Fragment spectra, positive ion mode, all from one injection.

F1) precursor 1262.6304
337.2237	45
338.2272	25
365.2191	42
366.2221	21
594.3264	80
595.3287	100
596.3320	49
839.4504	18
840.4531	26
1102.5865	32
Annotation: Unknown. Elutes at 6.8 min.

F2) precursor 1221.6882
169.1339	8	C9H17N2O+
197.1289	9	C10H17N2O2+
217.1340	8	C13H17N2O+
296.1975	8	C15H26N3O3+
342.1822	8	C21H26O4+•
455.2664	13
583.3254	21
827.4313	47
977.5844	20
1221.6898	100	precursor
Annotation: Best ion formula, uncertain: C60H93N12O15+. (p = 0.51). Elutes at 7.2 min.

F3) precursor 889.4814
136.0759	8	C8H10NO+
155.0817	10	C7H11N2O2+
217.1339	13	C13H17N2O+
229.1550	47	C11H21N2O3+
245.1288	10	C14H17N2O2+
263.1395	8	C14H19N2O3+
286.1765	17
383.2296	100
627.3511	68
889.4830	66	precursor
Annotation: [M+H]+ of C46H64N8O10; a weak lead is CCC(C)C(NC(=O)C1CCCN1C(=O)CNC(=O)C1CCCN1C(=O)C(Cc1ccccc1)NC(=O)C1CCCN1C(=O)C(Cc1ccc(O)cc1)NC(=O)C(N)C(C)C)C(=O)O or something close to it. (p = 0.51). Elutes at 7.1 min.
Structure candidates for C46H64N8O10 [M+H]+, most likely first: CCC(C)C(NC(=O)C1CCCN1C(=O)CNC(=O)C1CCCN1C(=O)C(Cc1ccccc1)NC(=O)C1CCCN1C(=O)C(Cc1ccc(O)cc1)NC(=O)C(N)C(C)C)C(=O)O: 0.38 | none of these: 0.62

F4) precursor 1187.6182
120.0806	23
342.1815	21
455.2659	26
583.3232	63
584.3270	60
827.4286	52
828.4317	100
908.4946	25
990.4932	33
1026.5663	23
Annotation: By mass alone: 120.0806 C8H10N+. Commonly read as 120.0806 (phenylalanine immonium), though other structures fit. Elutes at 6.9 min.

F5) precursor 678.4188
98.0965	7	C6H12N+
112.1122	21	C7H14N+
147.0766	14	C5H11N2O3+
169.1338	11	C9H17N2O+
211.1808	28	C12H23N2O+
239.1757	39	C13H23N2O2+
244.1295	100
336.2285	18	C18H30N3O3+
435.2972	27	C23H39N4O4+
440.2509	29	C20H34N5O6+
Annotation: Best ion formula, uncertain: C33H56N7O8+. (p = 0.65). Elutes at 6.9 min.

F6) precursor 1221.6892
120.0809	5	C8H10N+
169.1336	6	C9H17N2O+
197.1288	6	C10H17N2O2+
296.1972	6	C15H26N3O3+
342.1824	7	C21H26O4+•
455.2672	7
583.3258	16
827.4336	29
977.5879	12
1221.6908	100	precursor
Annotation: Best ion formula, uncertain: C60H93N12O15+. (p = 0.51). Elutes at 7.3 min.

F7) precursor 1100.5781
155.0819	18	C7H11N2O2+
183.1497	19	C10H19N2O+
230.1141	22
252.1349	12	C12H18N3O3+
337.2242	53
365.2194	37	C19H25N8+
594.3263	56
838.4479	24
871.4731	15
1100.5798	100	precursor
Annotation: Composition C55H78N11O13+; not identified further. Class: Carboxylic acids and derivatives. (p = 0.98). Elutes at 6.9 min.

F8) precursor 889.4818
155.0816	20	C7H11N2O2+
217.1338	20	C13H17N2O+
229.1549	67	C11H21N2O3+
230.1583	35
286.1765	22
383.2296	90
384.2327	100	C27H30NO+
385.2350	45
628.3542	65	C29H50N5O10+
629.3570	85
Annotation: [M+H]+ of C46H64N8O10; a weak lead is CCC(C)C(NC(=O)C1CCCN1C(=O)CNC(=O)C1CCCN1C(=O)C(Cc1ccccc1)NC(=O)C1CCCN1C(=O)C(Cc1ccc(O)cc1)NC(=O)C(N)C(C)C)C(=O)O or something close to it. (p = 0.51). Elutes at 7.0 min.

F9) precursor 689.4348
110.0713	87	C5H8N3+
223.1557	35	C11H19N4O+
224.1590	24
229.1549	100	C11H21N2O3+
230.1583	72
251.1505	48	C12H19N4O2+
252.1537	37
428.2152	23	C21H28N6O4+•
440.2955	39
441.2979	42	C24H37N6O2+
Annotation: [M+H]+ of C34H56N8O7; a weak lead is CC(C)CC(N)C(=O)NC(Cc1cnc[nH]1)C(=O)NC(CC(C)C)C(=O)N1CCCC1C(=O)NC(CC(C)C)C(=O)N1CCCC1C(=O)O or something close to it. (p = 0.52). Elutes at 6.9 min.

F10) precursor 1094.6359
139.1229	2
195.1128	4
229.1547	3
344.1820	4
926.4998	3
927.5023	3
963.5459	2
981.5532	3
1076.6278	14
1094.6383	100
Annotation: By mass alone: 139.1229 C8H15N2+. Elutes at 7.4 min.

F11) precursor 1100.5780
155.0814	50	C7H11N2O2+
337.2236	89	C17H29N4O3+
338.2267	58
365.2187	51
594.3250	62
595.3279	100
596.3311	71
839.4496	47
840.4523	75
873.4783	45
Annotation: Best ion formula, uncertain: C55H78N11O13+. (p = 0.78). Elutes at 7.0 min.

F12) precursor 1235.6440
359.2058	5
527.2971	2
603.3268	3
614.3342	3
978.5448	4
1121.6019	3
1122.5590	2
1146.6333	10
1218.6176	16	C61H85N11NaO14+ (loss of NH3)
1235.6447	100	precursor
Annotation: [M+Na]+ of C61H88N12O14; a weak lead is CCC(C)C(NC(=O)C1CCCN1C(=O)CNC(=O)C1CCCN1C(=O)C(Cc1ccccc1)NC(=O)C1CCCN1C(=O)C(Cc1ccc(O)cc1)NC(=O)C(NC(=O)C(N)CC(C)C)C(C)C)C(=O)N1CCCC1C(=O)NC(CC(N)=O)C(=O)O or something close to it. Another ion of the same compound would help confirm this. (p = 0.50). Elutes at 7.4 min.

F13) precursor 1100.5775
155.0815	11	C7H11N2O2+
183.1493	10	C10H19N2O+
217.1337	6	C13H17N2O+
230.1136	10	C9H16N3O4+
337.2236	29	C17H29N4O3+
365.2188	19
594.3253	38
838.4466	22
871.4721	10
1100.5775	100	precursor
Annotation: Composition C55H78N11O13+; not identified further. Class: Carboxylic acids and derivatives. (p = 0.98). Elutes at 7.0 min.

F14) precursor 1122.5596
359.2060	5
501.2477	4
527.2961	2
655.3222	2
865.4597	6
1007.5339	2
1008.5179	8
1033.5493	15
1105.5348	18	C55H74N10NaO13+ (loss of NH3)
1122.5612	100	precursor
Annotation: Likely formula C55H77N11O13 ([M+Na]+, ion C55H77N11NaO13+). Another ion of the same compound would help confirm this. (p = 0.73). Elutes at 6.9 min.

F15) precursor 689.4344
110.0714	38	C5H8N3+
178.1341	18	C10H16N3+
211.1444	10	C11H19N2O2+
223.1557	26	C11H19N4O+
229.1550	61	C11H21N2O3+
251.1506	46	C12H19N4O2+
364.2350	25	C18H30N5O3+
439.2923	30
461.2879	15
689.4355	100	precursor
Annotation: [M+H]+ of C34H56N8O7; a weak lead is CC(C)CC(N)C(=O)NC(Cc1cnc[nH]1)C(=O)NC(CC(C)C)C(=O)N1CCCC1C(=O)NC(CC(C)C)C(=O)N1CCCC1C(=O)O or something close to it. Class: Polypeptides. (p = 0.52). Elutes at 6.9 min.
Structure candidates for C34H56N8O7 [M+H]+, most likely first: CC(C)CC(N)C(=O)NC(Cc1cnc[nH]1)C(=O)NC(CC(C)C)C(=O)N1CCCC1C(=O)NC(CC(C)C)C(=O)N1CCCC1C(=O)O: 0.37 | none of these: 0.63

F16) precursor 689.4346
110.0714	31	C5H8N3+
178.1341	13	C10H16N3+
183.1495	7	C10H19N2O+
223.1558	21	C11H19N4O+
229.1550	58	C11H21N2O3+
251.1507	33	C12H19N4O2+
364.2353	8	C20H32N2O4+•
439.2927	26	C23H35N8O+
461.2881	14
689.4359	100	precursor
Annotation: [M+H]+ of C34H56N8O7; a weak lead is CC(C)CC(N)C(=O)NC(Cc1cnc[nH]1)C(=O)NC(CC(C)C)C(=O)N1CCCC1C(=O)NC(CC(C)C)C(=O)N1CCCC1C(=O)O or something close to it. Class: Polypeptides. (p = 0.52). Elutes at 7.0 min.
Structure candidates for C34H56N8O7 [M+H]+, most likely first: CC(C)CC(N)C(=O)NC(Cc1cnc[nH]1)C(=O)NC(CC(C)C)C(=O)N1CCCC1C(=O)NC(CC(C)C)C(=O)N1CCCC1C(=O)O: 0.37 | none of these: 0.63

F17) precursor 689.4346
110.0713	31	C5H8N3+
178.1341	13	C10H16N3+
211.1443	6	C11H19N2O2+
223.1557	23	C11H19N4O+
229.1549	59	C11H21N2O3+
251.1505	35	C12H19N4O2+
364.2349	11	C18H30N5O3+
439.2922	27
461.2877	15	C23H37N6O4+
689.4352	100	precursor
Annotation: [M+H]+ of C34H56N8O7; a weak lead is CC(C)CC(N)C(=O)NC(Cc1cnc[nH]1)C(=O)NC(CC(C)C)C(=O)N1CCCC1C(=O)NC(CC(C)C)C(=O)N1CCCC1C(=O)O or something close to it. Class: Polypeptides. (p = 0.52). Elutes at 6.9 min.
Structure candidates for C34H56N8O7 [M+H]+, most likely first: CC(C)CC(N)C(=O)NC(Cc1cnc[nH]1)C(=O)NC(CC(C)C)C(=O)N1CCCC1C(=O)NC(CC(C)C)C(=O)N1CCCC1C(=O)O: 0.37 | none of these: 0.63

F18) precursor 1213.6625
155.0814	37	C7H11N2O2+
183.1493	45	C10H19N2O+
337.2237	100	C17H29N4O3+
338.2271	39
365.2192	60
594.3260	81
595.3286	72
708.4117	42
839.4506	62
985.5607	56
Annotation: Best ion formula, uncertain: C61H89N12O14+. (p = 0.63). Elutes at 7.4 min.

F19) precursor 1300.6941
155.0818	8	C7H11N2O2+
183.1496	9	C10H19N2O+
230.1140	10
337.2242	28	C17H29N4O3+
365.2193	20	C19H25N8+
594.3260	45
838.4473	22
1001.5110	8
1071.5890	17
1300.6959	100	precursor
Annotation: Best ion formula, uncertain: C64H94N13O16+. (p = 0.52). Elutes at 7.2 min.

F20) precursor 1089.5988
229.1546	75	C11H21N2O3+
230.1580	30
383.2294	100
384.2325	95	C27H30NO+
627.3516	49
628.3545	93
629.3571	82
709.3841	31
791.4193	31
792.4213	44	C47H58N3O8+
Annotation: [M+H]+ of C55H80N10O13; a weak lead is CCC(C)C(NC(=O)C1CCCN1C(=O)CNC(=O)C1CCCN1C(=O)C(Cc1ccccc1)NC(=O)C1CCCN1C(=O)C(Cc1ccc(O)cc1)NC(=O)C(NC(=O)C(CC(C)C)NC(=O)C(N)CO)C(C)C)C(=O)O or something close to it. (p = 0.52). Elutes at 7.3 min.

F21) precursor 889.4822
155.0816	17	C7H11N2O2+
217.1338	18	C13H17N2O+
229.1549	65	C11H21N2O3+
230.1583	18
245.1287	13	C14H17N2O2+
286.1765	23
383.2295	100
384.2326	64	C27H30NO+
627.3511	36
628.3540	78	C29H50N5O10+
Annotation: [M+H]+ of C46H64N8O10; a weak lead is CCC(C)C(NC(=O)C1CCCN1C(=O)CNC(=O)C1CCCN1C(=O)C(Cc1ccccc1)NC(=O)C1CCCN1C(=O)C(Cc1ccc(O)cc1)NC(=O)C(N)C(C)C)C(=O)O or something close to it. Class: Carboxylic acids and derivatives. (p = 0.51). Elutes at 7.0 min.
Structure candidates for C46H64N8O10 [M+H]+, most likely first: CCC(C)C(NC(=O)C1CCCN1C(=O)CNC(=O)C1CCCN1C(=O)C(Cc1ccccc1)NC(=O)C1CCCN1C(=O)C(Cc1ccc(O)cc1)NC(=O)C(N)C(C)C)C(=O)O: 0.38 | none of these: 0.62

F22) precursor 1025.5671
120.0806	13	C8H10N+
217.1334	14	C13H17N2O+
342.1813	15	C19H24N3O3+
427.2704	11	C24H35N4O3+
455.2652	19
472.2916	11
583.3235	32
781.4598	41
827.4290	100	C40H59N8O11+
1025.5657	97	precursor
Annotation: Best ion formula, uncertain: C50H77N10O13+. (p = 0.55). Elutes at 7.1 min.

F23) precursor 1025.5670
120.0805	11	C8H10N+
217.1333	13	C13H17N2O+
342.1814	12	C19H24N3O3+
427.2707	9	C24H35N4O3+
455.2656	15
472.2923	9
583.3246	30
781.4614	46
827.4304	100
1025.5686	69	precursor
Annotation: Best ion formula, uncertain: C50H77N10O13+. (p = 0.55). Elutes at 6.9 min.

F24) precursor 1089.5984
173.1287	12	C8H17N2O2+
201.1237	12	C9H17N2O3+
229.1550	37	C11H21N2O3+
286.1765	14
300.1924	11
383.2296	71
627.3511	67
707.3773	22
790.4144	21
1089.5986	100	precursor
Annotation: [M+H]+ of C55H80N10O13; a weak lead is CCC(C)C(NC(=O)C1CCCN1C(=O)CNC(=O)C1CCCN1C(=O)C(Cc1ccccc1)NC(=O)C1CCCN1C(=O)C(Cc1ccc(O)cc1)NC(=O)C(NC(=O)C(CC(C)C)NC(=O)C(N)CO)C(C)C)C(=O)O or something close to it. (p = 0.50). Elutes at 7.3 min.

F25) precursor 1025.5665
120.0806	12	C8H10N+
217.1332	15	C13H17N2O+
342.1811	13	C19H24N3O3+
455.2650	17
472.2915	11
583.3234	28
682.3918	10
781.4595	30
827.4290	73	C40H59N8O11+
1025.5664	100	precursor
Annotation: Best ion formula, uncertain: C50H77N10O13+. (p = 0.55). Elutes at 7.2 min.

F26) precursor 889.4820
136.0759	9	C8H10NO+
155.0817	11	C7H11N2O2+
217.1339	14	C13H17N2O+
229.1550	47	C11H21N2O3+
245.1289	9	C14H17N2O2+
263.1395	8	C14H19N2O3+
286.1766	17
383.2296	100
627.3512	70
889.4835	68	precursor
Annotation: [M+H]+ of C46H64N8O10; a weak lead is CCC(C)C(NC(=O)C1CCCN1C(=O)CNC(=O)C1CCCN1C(=O)C(Cc1ccccc1)NC(=O)C1CCCN1C(=O)C(Cc1ccc(O)cc1)NC(=O)C(N)C(C)C)C(=O)O or something close to it. Class: Carboxylic acids and derivatives. (p = 0.51). Elutes at 7.0 min.
Structure candidates for C46H64N8O10 [M+H]+, most likely first: CCC(C)C(NC(=O)C1CCCN1C(=O)CNC(=O)C1CCCN1C(=O)C(Cc1ccccc1)NC(=O)C1CCCN1C(=O)C(Cc1ccc(O)cc1)NC(=O)C(N)C(C)C)C(=O)O: 0.38 | none of these: 0.62

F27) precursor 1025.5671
120.0808	11	C8H10N+
217.1339	12	C13H17N2O+
245.1288	9	C14H17N2O2+
342.1819	14	C19H24N3O3+
455.2662	16
472.2928	9
583.3250	33
781.4618	48
827.4308	100
1025.5681	64	precursor
Annotation: Best ion formula, uncertain: C50H77N10O13+. (p = 0.55). Elutes at 6.9 min.

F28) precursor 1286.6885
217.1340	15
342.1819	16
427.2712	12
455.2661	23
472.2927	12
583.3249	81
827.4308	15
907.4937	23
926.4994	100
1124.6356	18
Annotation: Mass differences fit C6H10O5 to 1124.6356. Elutes at 7.0 min.

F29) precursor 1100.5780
155.0817	9	C7H11N2O2+
183.1495	10	C10H19N2O+
217.1339	6	C13H17N2O+
230.1139	11
337.2239	29	C17H29N4O3+
365.2191	21
594.3254	41
838.4464	21
871.4718	12
1100.5778	100	precursor
Annotation: Composition C55H78N11O13+; not identified further. Class: Carboxylic acids and derivatives. (p = 0.98). Elutes at 7.0 min.

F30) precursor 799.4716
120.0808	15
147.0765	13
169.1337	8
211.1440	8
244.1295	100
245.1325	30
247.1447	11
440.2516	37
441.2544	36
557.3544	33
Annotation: By mass alone: 169.1337 C9H17N2O+, 147.0765 C5H11N2O3+, 120.0808 C8H10N+. Elutes at 7.3 min.

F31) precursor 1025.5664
120.0809	14	C8H10N+
217.1339	17	C13H17N2O+
245.1289	12	C14H17N2O2+
342.1820	16
455.2662	19
472.2929	10
583.3251	34
781.4621	50
827.4309	100
1025.5682	63	precursor
Annotation: Best ion formula, uncertain: C50H77N10O13+. (p = 0.55). Elutes at 6.8 min.

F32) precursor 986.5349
155.0817	15	C7H11N2O2+
183.1495	17	C10H19N2O+
217.1339	8	C13H17N2O+
252.1346	9	C12H18N3O3+
337.2239	40	C17H29N4O3+
365.2191	37
480.2825	54
724.4034	28
871.4719	14
986.5353	100	precursor
Annotation: [M+H]+ of C51H71N9O11; a weak lead is CCC(C)C(NC(=O)C1CCCN1C(=O)CNC(=O)C1CCCN1C(=O)C(Cc1ccccc1)NC(=O)C1CCCN1C(=O)C(Cc1ccc(O)cc1)NC(=O)C(N)C(C)C)C(=O)N1CCCC1C(=O)O or something close to it. Class: Carboxylic acids and derivatives. (p = 0.51). Elutes at 7.0 min.

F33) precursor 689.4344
110.0713	32	C5H8N3+
166.0612	16	C7H8N3O2+
211.1443	22	C11H19N2O2+
234.1239	16	C12H16N3O2+
251.1504	72	C12H19N4O2+
326.2078	16
364.2347	100	C18H30N5O3+
439.2921	18
574.3717	30	C29H48N7O5+
689.4349	82	precursor
Annotation: [M+H]+ of C34H56N8O7; a weak lead is CC(C)CC(N)C(=O)NC(Cc1cnc[nH]1)C(=O)NC(CC(C)C)C(=O)N1CCCC1C(=O)NC(CC(C)C)C(=O)N1CCCC1C(=O)O or something close to it. Class: Polypeptides. (p = 0.52). Elutes at 6.8 min.
Structure candidates for C34H56N8O7 [M+H]+, most likely first: CC(C)CC(N)C(=O)NC(Cc1cnc[nH]1)C(=O)NC(CC(C)C)C(=O)N1CCCC1C(=O)NC(CC(C)C)C(=O)N1CCCC1C(=O)O: 0.37 | none of these: 0.63

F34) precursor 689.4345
86.0962	10	C5H12N+
110.0712	26	C5H8N3+
178.1340	12	C10H16N3+
183.1494	8	C10H19N2O+
223.1556	22	C11H19N4O+
229.1549	80	C11H21N2O3+
251.1506	31	C12H19N4O2+
439.2930	25	C23H35N8O+
461.2887	14	C27H41O6+
689.4370	100	precursor
Annotation: Likely formula C34H56N8O7 ([M+H]+, ion C34H57N8O7+). (p = 0.93). Elutes at 7.0 min.
Structure candidates for C34H56N8O7 [M+H]+, most likely first: CC(C)CC(NC(=O)C1CCCN1C(=O)C(CC(C)C)NC(=O)C1CCCN1C(=O)C(CC(C)C)NC(=O)C(N)Cc1cnc[nH]1)C(=O)O: 0.28 | none of these: 0.72

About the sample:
Acquired on: Orbitrap Fusion Lumos
Preparation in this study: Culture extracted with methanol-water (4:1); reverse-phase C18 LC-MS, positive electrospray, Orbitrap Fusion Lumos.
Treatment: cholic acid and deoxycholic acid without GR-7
Run type: medium control
Method: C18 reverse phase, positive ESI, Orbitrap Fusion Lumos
Material: culture
Extract: methanol-water (4:1)
Project: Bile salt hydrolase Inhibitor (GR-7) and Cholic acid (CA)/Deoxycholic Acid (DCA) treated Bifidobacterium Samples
Keywords: Bifidobacterium, Bile Acids, GR-7
